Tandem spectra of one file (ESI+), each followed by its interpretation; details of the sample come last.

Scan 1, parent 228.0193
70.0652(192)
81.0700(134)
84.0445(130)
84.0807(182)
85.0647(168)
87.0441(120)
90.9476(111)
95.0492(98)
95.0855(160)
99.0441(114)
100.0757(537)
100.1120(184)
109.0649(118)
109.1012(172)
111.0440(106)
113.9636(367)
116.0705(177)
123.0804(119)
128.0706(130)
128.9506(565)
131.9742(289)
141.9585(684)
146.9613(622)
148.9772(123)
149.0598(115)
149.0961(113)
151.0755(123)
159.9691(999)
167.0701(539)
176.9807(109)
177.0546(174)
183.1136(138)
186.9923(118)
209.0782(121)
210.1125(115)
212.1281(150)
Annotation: Probably not a sample metabolite as such: iron adduct ion, FeC7H12N2O3+. tR 32 s.

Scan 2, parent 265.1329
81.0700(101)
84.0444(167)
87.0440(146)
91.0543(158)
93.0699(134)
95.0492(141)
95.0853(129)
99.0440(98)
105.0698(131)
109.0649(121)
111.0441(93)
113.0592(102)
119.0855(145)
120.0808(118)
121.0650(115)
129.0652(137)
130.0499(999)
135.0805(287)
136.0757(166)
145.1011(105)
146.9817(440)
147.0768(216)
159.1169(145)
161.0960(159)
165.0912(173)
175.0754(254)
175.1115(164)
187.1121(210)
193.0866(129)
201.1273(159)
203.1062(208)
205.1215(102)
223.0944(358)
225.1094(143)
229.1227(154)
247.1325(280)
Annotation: By mass alone: 159.1169 C12H15+, 145.1011 C11H13+, 136.0757 C8H10NO+, 135.0805 C9H11O+, 130.0499 C5H8NO3+, 121.0650 C8H9O+, 120.0808 C8H10N+, 119.0855 C9H11+, 109.0649 C7H9O+, 105.0698 C8H9+, 99.0440 C5H7O2+, 95.0853 C7H11+, 95.0492 C6H7O+, 93.0699 C7H9+, 91.0543 C7H7+, 87.0440 C4H7O2+, 84.0444 C4H6NO+, 81.0700 C6H9+. Often a marker: 136.0757 (tyrosine immonium), 91.0543 (benzyl or tropylium), 84.0444 (glutamate or glutamine fragment); isomers are possible. No formula scored well. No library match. tR 73 s.

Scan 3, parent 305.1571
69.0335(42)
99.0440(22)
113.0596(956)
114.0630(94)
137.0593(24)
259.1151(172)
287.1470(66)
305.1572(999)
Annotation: [M+Na]+ of C12H26O7, probably Hexaethylene glycol, OCCOCCOCCOCCOCCOCCO. This ion alone may not settle the call. tR 139 s.
Assigned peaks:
305.1572 = C12H26NaO7+ precursor
287.1470 = C12H24NaO6+ loss of H2O
259.1151 = C10H20NaO6+ loss of C2H6O
113.0596 = C6H9O2+ loss of C6H17NaO5
69.0335 = C4H5O+

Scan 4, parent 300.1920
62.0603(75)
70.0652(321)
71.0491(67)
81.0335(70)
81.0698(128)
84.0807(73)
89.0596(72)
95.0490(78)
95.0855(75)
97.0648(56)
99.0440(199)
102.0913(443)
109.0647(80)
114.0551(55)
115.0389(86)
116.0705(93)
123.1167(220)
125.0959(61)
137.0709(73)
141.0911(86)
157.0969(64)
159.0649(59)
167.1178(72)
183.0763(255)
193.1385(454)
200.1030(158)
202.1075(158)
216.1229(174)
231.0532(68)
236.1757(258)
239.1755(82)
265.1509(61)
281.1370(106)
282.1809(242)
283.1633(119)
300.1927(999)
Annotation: Losses from the precursor: H2O to 282.1809, CH2O2 + H2O to 236.1757. By mass alone: 167.1178 C9H15N2O+, 159.0649 C7H11O4+, 157.0969 C7H13N2O2+, 141.0911 C8H13O2+, 137.0709 C7H9N2O+, 125.0959 C8H13O+, 123.1167 C9H15+, 116.0705 C5H10NO2+, 115.0389 C5H7O3+, 114.0551 C5H8NO2+, 109.0647 C7H9O+, 102.0913 C5H12NO+, 99.0440 C5H7O2+, 97.0648 C6H9O+, 95.0855 C7H11+, 95.0490 C6H7O+, 89.0596 C4H9O2+, 84.0807 C5H10N+, 81.0698 C6H9+, 81.0335 C5H5O+, 71.0491 C4H7O+, 70.0652 C4H8N+, 62.0603 C2H8NO+. Often a marker: 89.0596 (polyethylene glycol unit), 84.0807 (lysine or pipecolate immonium), 70.0652 (proline immonium); isomers are possible. No formula scored well. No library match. tR 174 s.

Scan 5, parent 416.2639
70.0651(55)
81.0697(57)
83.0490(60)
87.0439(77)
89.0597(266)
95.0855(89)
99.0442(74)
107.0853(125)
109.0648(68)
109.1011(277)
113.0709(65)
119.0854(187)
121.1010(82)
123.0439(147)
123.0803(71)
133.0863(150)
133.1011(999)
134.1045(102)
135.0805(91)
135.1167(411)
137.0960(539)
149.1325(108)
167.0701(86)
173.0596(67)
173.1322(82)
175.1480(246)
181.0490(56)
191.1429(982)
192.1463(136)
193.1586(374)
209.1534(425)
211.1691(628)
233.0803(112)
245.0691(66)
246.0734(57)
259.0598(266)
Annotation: Likely formula C21H34O7 ([M+NH4]+, ion C21H38NO7+). tR 209 s.
Assigned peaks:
211.1691 = C13H23O2+
209.1534 = C13H21O2+
193.1586 = C13H21O+
191.1429 = C13H19O+
181.0490 = C9H9O4+
175.1480 = C13H19+
173.1322 = C13H17+
173.0596 = C11H9O2+
167.0701 = C9H11O3+
149.1325 = C11H17+
137.0960 = C9H13O+
135.1167 = C10H15+
135.0805 = C9H11O+
133.1011 = C10H13+
133.0863 = C6H13O3+
123.0803 = C8H11O+
123.0439 = C7H7O2+
121.1010 = C9H13+
119.0854 = C9H11+
109.1011 = C8H13+
109.0648 = C7H9O+
107.0853 = C8H11+
99.0442 = C5H7O2+
95.0855 = C7H11+
89.0597 = C4H9O2+
87.0439 = C4H7O2+
83.0490 = C5H7O+
81.0697 = C6H9+

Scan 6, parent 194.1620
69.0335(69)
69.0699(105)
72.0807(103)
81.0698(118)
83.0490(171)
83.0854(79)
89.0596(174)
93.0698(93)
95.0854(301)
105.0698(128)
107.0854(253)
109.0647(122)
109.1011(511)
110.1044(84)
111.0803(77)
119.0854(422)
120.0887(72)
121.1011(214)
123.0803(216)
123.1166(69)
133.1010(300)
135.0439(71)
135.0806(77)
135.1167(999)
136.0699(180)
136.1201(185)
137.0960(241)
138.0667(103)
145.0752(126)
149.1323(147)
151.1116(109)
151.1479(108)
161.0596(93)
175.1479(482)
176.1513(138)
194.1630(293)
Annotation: Likely formula C13H20O ([M+H]+, ion C13H21O+). What was isolated is the M+1 isotope of that ion. tR 210 s.

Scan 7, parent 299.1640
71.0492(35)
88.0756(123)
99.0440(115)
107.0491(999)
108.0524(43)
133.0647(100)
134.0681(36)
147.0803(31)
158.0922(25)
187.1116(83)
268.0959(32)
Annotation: Likely formula C19H22O3 ([M+H]+, ion C19H23O3+). tR 213 s.
Structure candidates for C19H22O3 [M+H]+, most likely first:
1,7-bis(4-hydroxyphenyl)-(6E)-6-hepten-3-ol, Oc1ccc(C=CCCC(O)CCc2ccc(O)cc2)cc1 (0.12)
none of these (0.88)
Assigned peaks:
187.1116 = C13H15O+ loss of C6H8O2
133.0647 = C9H9O+ loss of C10H14O2
107.0491 = C7H7O+ loss of C12H16O2
99.0440 = C5H7O2+

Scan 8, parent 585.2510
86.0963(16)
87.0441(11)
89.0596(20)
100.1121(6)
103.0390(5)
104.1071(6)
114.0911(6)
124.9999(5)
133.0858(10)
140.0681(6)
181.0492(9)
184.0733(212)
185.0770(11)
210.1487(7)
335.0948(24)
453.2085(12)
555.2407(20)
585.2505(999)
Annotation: By mass alone: 89.0596 C4H9O2+, 87.0441 C4H7O2+, 86.0963 C5H12N+. No formula scored well. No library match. tR 236 s.

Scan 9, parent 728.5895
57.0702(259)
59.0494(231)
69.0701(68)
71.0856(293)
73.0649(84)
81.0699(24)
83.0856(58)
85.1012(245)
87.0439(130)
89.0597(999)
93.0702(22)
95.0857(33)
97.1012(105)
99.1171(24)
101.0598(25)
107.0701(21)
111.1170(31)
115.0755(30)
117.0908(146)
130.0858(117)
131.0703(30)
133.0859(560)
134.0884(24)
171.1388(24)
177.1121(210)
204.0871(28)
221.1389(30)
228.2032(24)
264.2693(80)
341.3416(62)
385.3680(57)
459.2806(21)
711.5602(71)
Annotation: Tentatively CCCCCCCCCCCCCCCCCCOCCOCCOCCOCCOCCOCCOCCOCCOCCOCCO or a related isomer (C38H78O11, [M+NH4]+). tR 561 s.
Structure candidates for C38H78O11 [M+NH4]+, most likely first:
CCCCCCCCCCCCCCCCCCOCCOCCOCCOCCOCCOCCOCCOCCOCCOCCO (0.67)
none of these (0.33)
Assigned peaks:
711.5602 = C38H79O11+ loss of NH3
385.3680 = C24H49O3+
341.3416 = C22H45O2+
264.2693 = C18H34N+
117.0908 = C6H13O2+
97.1012 = C7H13+
87.0439 = C4H7O2+
85.1012 = C6H13+
83.0856 = C6H11+
73.0649 = C4H9O+
71.0856 = C5H11+
69.0701 = C5H9+
59.0494 = C3H7O+
57.0702 = C4H9+

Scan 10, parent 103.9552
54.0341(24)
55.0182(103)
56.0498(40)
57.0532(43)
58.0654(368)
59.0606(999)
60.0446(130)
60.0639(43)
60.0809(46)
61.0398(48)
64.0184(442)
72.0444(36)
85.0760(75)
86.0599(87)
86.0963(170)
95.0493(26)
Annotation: No formula scored well. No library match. tR 634 s.

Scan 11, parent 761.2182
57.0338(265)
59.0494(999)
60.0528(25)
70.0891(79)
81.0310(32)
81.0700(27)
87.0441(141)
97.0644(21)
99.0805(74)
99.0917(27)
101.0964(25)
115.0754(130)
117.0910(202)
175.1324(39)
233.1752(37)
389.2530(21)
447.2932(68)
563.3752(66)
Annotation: By mass alone: 117.0910 C6H13O2+, 115.0754 C6H11O2+, 99.0805 C6H11O+, 87.0441 C4H7O2+, 59.0494 C3H7O+, 57.0338 C3H5O+. No formula scored well. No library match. tR 696 s.

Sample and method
Source given for the study: built environment
MS platform: Q Exactive
This injection: setting: research building; surface location: floor_lab; method: C18 positive ESI Q Exactive Plus; material: cloth surface swab; extract: 50% ethanol
Title: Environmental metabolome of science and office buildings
